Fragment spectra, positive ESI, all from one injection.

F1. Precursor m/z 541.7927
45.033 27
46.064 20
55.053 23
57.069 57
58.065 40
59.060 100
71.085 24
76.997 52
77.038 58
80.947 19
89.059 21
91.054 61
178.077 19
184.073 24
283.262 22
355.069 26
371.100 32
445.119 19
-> By mass alone: 91.054 C7H7+. Often a marker: 91.054 (benzyl or tropylium); isomers are possible. No formula scored well. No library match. Observed at 20.4 min.

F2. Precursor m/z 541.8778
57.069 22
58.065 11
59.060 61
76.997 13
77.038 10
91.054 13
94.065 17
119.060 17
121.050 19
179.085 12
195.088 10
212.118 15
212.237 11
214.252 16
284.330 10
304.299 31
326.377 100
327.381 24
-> By mass alone: 94.065 C6H8N+, 91.054 C7H7+, 58.065 C3H8N+. No formula scored well. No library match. Observed at 20.5 min.

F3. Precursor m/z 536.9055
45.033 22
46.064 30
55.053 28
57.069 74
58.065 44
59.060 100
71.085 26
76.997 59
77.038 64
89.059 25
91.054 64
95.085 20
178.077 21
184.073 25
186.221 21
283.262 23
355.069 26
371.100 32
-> By mass alone: 91.054 C7H7+. Often a marker: 91.054 (benzyl or tropylium); isomers are possible. No formula scored well. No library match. Observed at 20.5 min.

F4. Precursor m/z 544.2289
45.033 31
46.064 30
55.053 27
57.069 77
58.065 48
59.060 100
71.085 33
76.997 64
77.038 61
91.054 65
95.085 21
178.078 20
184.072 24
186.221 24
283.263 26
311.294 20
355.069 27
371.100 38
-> By mass alone: 91.054 C7H7+. Often a marker: 91.054 (benzyl or tropylium); isomers are possible. No formula scored well. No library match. Observed at 20.5 min.

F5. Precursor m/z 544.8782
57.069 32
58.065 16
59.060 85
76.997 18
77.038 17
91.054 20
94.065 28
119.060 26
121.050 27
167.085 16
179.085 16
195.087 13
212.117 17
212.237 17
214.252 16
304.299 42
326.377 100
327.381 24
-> By mass alone: 94.065 C6H8N+, 91.054 C7H7+. Often a marker: 91.054 (benzyl or tropylium); isomers are possible. No formula scored well. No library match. Observed at 20.4 min.

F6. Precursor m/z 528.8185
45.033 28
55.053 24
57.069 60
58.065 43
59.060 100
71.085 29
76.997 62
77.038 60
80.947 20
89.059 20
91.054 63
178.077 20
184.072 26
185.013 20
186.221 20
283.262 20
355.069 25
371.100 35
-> By mass alone: 91.054 C7H7+. Often a marker: 91.054 (benzyl or tropylium); isomers are possible. No formula scored well. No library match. Observed at 20.5 min.

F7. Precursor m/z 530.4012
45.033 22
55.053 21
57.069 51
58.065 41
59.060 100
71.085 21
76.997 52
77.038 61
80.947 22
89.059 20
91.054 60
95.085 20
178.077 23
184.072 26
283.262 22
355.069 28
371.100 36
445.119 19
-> By mass alone: 91.054 C7H7+. Often a marker: 91.054 (benzyl or tropylium); isomers are possible. No formula scored well. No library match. Observed at 20.4 min.

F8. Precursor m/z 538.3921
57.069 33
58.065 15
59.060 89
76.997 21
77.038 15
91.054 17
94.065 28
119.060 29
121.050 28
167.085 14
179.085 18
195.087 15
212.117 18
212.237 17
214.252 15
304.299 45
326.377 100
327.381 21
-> By mass alone: 94.065 C6H8N+, 91.054 C7H7+. Often a marker: 91.054 (benzyl or tropylium); isomers are possible. No formula scored well. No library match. Observed at 20.4 min.

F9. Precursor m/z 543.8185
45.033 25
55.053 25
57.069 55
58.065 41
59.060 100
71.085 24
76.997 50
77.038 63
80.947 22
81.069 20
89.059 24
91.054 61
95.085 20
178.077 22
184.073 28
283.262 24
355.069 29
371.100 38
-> By mass alone: 91.054 C7H7+. Often a marker: 91.054 (benzyl or tropylium); isomers are possible. No formula scored well. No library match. Observed at 20.3 min.

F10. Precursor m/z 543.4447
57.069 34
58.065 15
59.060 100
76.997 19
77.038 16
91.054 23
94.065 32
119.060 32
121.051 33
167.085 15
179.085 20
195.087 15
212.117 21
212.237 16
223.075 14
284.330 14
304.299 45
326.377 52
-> By mass alone: 121.051 C5H5N4+, 94.065 C6H8N+, 91.054 C7H7+, 58.065 C3H8N+. Often a marker: 91.054 (benzyl or tropylium); isomers are possible. No formula scored well. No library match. Observed at 20.3 min.

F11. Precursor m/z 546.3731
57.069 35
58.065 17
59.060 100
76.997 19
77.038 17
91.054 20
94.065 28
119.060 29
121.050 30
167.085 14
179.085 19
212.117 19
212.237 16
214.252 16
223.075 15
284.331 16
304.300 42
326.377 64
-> By mass alone: 121.050 C4H9O4+, 94.065 C6H8N+, 91.054 C7H7+. Often a marker: 91.054 (benzyl or tropylium); isomers are possible. No formula scored well. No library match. Observed at 20.3 min.

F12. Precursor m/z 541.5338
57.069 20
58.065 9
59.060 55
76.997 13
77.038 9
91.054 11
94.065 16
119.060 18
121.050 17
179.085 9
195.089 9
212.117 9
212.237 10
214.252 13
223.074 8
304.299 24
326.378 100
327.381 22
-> By mass alone: 94.065 C6H8N+, 91.054 C7H7+, 58.065 C3H8N+. No formula scored well. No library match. Observed at 20.5 min.

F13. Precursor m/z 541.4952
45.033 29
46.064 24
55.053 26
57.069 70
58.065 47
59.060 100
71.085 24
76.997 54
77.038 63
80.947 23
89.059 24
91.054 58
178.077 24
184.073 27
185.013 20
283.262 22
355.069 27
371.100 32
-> By mass alone: 91.054 C7H7+. Often a marker: 91.054 (benzyl or tropylium); isomers are possible. No formula scored well. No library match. Observed at 20.5 min.

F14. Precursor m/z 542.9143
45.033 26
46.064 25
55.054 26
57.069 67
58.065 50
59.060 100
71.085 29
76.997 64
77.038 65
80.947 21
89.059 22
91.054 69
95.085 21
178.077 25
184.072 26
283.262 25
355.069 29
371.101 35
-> By mass alone: 91.054 C7H7+, 71.085 C5H11+. Often a marker: 91.054 (benzyl or tropylium); isomers are possible. No formula scored well. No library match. Observed at 20.4 min.

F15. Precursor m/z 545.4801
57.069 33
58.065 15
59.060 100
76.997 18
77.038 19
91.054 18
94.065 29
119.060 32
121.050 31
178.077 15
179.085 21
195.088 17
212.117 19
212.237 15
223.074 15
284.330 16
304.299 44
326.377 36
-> By mass alone: 94.065 C6H8N+, 91.054 C7H7+, 58.065 C3H8N+. Often a marker: 91.054 (benzyl or tropylium); isomers are possible. No formula scored well. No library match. Observed at 20.2 min.

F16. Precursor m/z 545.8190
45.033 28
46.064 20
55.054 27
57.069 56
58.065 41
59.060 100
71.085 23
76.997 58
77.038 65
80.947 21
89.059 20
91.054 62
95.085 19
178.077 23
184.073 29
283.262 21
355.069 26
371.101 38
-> By mass alone: 91.054 C7H7+. Often a marker: 91.054 (benzyl or tropylium); isomers are possible. No formula scored well. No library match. Observed at 20.4 min.

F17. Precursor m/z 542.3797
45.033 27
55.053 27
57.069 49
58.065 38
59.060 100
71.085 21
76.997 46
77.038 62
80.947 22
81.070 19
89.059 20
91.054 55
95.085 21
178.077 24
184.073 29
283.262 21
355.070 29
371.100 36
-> By mass alone: 91.054 C7H7+, 81.070 C6H9+. Often a marker: 91.054 (benzyl or tropylium); isomers are possible. No formula scored well. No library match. Observed at 20.3 min.

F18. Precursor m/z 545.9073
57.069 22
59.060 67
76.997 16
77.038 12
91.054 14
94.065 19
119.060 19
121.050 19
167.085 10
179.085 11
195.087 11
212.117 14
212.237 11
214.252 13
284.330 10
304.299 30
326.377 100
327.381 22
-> By mass alone: 94.065 C6H8N+, 91.054 C7H7+. No formula scored well. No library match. Observed at 20.5 min.

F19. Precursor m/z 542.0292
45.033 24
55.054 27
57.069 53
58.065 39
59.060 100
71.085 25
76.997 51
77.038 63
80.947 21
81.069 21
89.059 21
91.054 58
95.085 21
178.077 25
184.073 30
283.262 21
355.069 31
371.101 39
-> By mass alone: 91.054 C7H7+, 71.085 C5H11+. Often a marker: 91.054 (benzyl or tropylium); isomers are possible. No formula scored well. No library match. Observed at 20.3 min.

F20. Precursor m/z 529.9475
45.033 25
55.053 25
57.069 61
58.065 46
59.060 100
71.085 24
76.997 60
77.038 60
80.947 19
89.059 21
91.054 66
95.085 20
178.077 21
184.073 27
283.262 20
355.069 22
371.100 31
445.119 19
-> By mass alone: 91.054 C7H7+, 71.085 C5H11+, 58.065 C3H8N+. Often a marker: 91.054 (benzyl or tropylium); isomers are possible. No formula scored well. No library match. Observed at 20.4 min.

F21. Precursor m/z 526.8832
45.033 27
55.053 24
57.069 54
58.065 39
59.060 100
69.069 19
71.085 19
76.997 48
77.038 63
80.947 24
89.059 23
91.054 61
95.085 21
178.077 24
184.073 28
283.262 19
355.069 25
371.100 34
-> By mass alone: 91.054 C7H7+. Often a marker: 91.054 (benzyl or tropylium); isomers are possible. No formula scored well. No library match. Observed at 20.3 min.

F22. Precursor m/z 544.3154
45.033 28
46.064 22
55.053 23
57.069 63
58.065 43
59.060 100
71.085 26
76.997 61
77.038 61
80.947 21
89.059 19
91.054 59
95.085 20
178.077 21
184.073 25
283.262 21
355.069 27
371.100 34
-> By mass alone: 91.054 C7H7+. Often a marker: 91.054 (benzyl or tropylium); isomers are possible. No formula scored well. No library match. Observed at 20.5 min.

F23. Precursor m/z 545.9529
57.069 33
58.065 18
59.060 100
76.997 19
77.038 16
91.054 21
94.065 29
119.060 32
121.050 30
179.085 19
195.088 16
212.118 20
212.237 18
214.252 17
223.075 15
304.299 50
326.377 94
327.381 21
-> By mass alone: 94.065 C6H8N+, 91.054 C7H7+, 77.038 C6H5+. Often a marker: 91.054 (benzyl or tropylium); isomers are possible. No formula scored well. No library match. Observed at 20.4 min.

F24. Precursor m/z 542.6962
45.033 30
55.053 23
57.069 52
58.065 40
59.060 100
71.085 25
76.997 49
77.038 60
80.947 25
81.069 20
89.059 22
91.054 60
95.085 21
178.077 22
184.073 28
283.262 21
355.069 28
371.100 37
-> By mass alone: 91.054 C7H7+, 81.069 C6H9+. Often a marker: 91.054 (benzyl or tropylium); isomers are possible. No formula scored well. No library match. Observed at 20.3 min.

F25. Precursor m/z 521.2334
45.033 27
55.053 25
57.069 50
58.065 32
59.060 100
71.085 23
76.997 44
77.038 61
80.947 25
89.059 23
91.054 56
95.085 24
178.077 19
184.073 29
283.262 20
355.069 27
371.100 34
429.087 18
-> By mass alone: 91.054 C7H7+, 71.085 C5H11+, 58.065 C3H8N+. Often a marker: 91.054 (benzyl or tropylium); isomers are possible. No formula scored well. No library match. Observed at 20.3 min.

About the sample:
Organism listed for the study: Water
Preparation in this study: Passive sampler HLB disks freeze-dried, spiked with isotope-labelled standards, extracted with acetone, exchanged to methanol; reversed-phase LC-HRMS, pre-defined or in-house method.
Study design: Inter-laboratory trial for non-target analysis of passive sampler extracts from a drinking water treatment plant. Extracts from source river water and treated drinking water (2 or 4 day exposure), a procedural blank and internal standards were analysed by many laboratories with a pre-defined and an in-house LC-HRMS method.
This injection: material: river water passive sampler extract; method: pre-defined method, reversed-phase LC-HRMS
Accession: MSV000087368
